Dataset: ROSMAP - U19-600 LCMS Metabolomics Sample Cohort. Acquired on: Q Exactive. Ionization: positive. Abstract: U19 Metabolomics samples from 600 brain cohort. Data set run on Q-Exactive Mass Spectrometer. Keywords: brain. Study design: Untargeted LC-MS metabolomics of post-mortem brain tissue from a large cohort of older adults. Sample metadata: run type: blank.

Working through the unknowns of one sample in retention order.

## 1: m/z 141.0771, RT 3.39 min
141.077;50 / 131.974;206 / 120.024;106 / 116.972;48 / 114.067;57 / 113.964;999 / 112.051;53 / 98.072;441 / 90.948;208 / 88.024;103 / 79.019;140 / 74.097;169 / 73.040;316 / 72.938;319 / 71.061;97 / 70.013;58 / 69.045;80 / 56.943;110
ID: Best ion formula, uncertain: C5H9N4O+. Much of the strong signal is not assigned to this ion.

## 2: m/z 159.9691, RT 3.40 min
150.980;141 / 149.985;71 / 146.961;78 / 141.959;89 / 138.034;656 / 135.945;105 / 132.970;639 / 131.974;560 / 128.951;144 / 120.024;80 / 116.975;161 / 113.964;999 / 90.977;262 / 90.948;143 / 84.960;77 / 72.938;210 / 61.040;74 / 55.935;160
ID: Likely inorganic or metal-containing ion. (p = 0.80)

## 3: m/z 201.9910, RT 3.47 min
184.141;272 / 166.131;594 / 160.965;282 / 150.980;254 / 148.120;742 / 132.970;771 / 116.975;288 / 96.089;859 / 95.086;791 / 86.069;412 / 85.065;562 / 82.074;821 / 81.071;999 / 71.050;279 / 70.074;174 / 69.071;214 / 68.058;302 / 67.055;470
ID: Likely inorganic or metal-containing ion. A better scan would help confirm this. (p = 0.78)
